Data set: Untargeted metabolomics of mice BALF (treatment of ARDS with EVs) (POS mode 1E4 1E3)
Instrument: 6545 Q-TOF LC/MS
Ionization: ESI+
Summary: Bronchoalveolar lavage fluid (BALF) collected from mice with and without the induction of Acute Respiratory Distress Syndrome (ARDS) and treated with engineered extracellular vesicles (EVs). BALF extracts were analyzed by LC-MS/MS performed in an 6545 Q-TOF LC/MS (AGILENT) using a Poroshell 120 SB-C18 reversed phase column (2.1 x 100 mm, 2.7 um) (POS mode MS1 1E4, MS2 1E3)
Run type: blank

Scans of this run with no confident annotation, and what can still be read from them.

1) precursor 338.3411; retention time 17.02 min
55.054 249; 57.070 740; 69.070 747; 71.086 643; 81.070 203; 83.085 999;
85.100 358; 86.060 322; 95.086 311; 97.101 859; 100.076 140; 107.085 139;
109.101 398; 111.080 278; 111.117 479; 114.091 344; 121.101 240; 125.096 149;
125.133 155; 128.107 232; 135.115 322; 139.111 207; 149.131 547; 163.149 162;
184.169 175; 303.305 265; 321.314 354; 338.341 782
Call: Fragment formulas: 97.101 C7H13+, 83.085 C6H11+, 69.070 C5H9+. Likely formula C22H43NO ([M+H]+, ion C22H44NO+).

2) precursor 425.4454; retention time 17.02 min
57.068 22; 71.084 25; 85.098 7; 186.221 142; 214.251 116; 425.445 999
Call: Likely 1-dodecyl-3-tetradecylurea, CCCCCCCCCCCCCCNC(=O)NCCCCCCCCCCCC or a close isomer (C27H56N2O, [M+H]+). Likely class: Organic carbonic acids and derivatives.
Possible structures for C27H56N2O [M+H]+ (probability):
- 1-dodecyl-3-tetradecylurea, CCCCCCCCCCCCCCNC(=O)NCCCCCCCCCCCC: 0.74
- something else: 0.26

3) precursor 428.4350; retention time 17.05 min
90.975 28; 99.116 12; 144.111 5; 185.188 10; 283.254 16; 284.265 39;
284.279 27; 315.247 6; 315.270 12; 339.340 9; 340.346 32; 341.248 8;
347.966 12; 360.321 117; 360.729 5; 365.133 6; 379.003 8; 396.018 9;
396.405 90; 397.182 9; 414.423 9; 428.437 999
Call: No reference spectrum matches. Formula: undetermined. Precursor loses CH4O to 396.405.

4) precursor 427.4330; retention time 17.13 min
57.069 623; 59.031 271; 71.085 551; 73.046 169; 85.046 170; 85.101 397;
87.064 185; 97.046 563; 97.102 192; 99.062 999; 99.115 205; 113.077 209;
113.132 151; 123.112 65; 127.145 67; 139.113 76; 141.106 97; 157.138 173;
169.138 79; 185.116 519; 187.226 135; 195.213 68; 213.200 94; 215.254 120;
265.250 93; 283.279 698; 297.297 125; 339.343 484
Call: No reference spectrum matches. Formula: undetermined.

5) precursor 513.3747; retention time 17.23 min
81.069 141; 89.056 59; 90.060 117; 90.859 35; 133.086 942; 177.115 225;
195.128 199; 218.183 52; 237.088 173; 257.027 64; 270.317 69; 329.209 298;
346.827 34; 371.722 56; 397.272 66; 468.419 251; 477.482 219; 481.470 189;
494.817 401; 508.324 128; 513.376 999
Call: Best ion formula, uncertain: C31H54KO3+. This ion alone may not settle the call.

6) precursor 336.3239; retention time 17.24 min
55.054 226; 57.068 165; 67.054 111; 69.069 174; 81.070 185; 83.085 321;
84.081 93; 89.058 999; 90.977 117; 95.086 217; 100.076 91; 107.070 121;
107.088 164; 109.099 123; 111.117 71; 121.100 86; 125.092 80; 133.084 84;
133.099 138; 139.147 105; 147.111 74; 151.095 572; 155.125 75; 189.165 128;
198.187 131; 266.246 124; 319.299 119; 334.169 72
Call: Best ion formula, uncertain: C22H42NO+. A better scan would help confirm this. Some main peaks are unassigned, so the spectrum may be mixed.

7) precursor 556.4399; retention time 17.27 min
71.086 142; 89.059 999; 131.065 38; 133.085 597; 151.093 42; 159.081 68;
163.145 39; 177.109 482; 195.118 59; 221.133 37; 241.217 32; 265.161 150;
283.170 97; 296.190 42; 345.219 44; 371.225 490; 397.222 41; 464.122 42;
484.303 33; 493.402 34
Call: Fragment formulas: 371.225 C16H35O9+, 133.085 C6H13O3+, 89.059 C4H9O2+, 71.086 C5H11+. Likely Octaethylene glycol monododecyl ether, CCCCCCCCCCCCOCCOCCOCCOCCOCCOCCOCCOCCO or a close isomer (C28H58O9, [M+NH4]+). Likely class: Organooxygen compounds.
Possible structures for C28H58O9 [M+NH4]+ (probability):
- Octaethylene glycol monododecyl ether, CCCCCCCCCCCCOCCOCCOCCOCCOCCOCCOCCOCCO: 0.72
- something else: 0.28

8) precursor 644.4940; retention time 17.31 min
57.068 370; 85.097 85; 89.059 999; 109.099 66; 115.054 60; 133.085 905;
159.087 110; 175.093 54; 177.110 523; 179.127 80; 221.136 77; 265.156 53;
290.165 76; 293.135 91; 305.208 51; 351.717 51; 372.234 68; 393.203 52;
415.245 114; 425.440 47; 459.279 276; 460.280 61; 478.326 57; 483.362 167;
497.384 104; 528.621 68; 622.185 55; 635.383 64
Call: Fragments: 497.384 C29H53O6+, 459.279 C20H43O11+, 177.110 C8H17O4+, 133.085 C6H13O3+, 89.059 C4H9O2+, 57.068 C4H9+. Likely CCCCCCCCCCCCOCCOCCOCCOCCOCCOCCOCCOCCOCCOCCO or a close isomer (C32H66O11, [M+NH4]+).
Possible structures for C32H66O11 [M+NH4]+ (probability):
- CCCCCCCCCCCCOCCOCCOCCOCCOCCOCCOCCOCCOCCOCCO: 0.71
- something else: 0.29
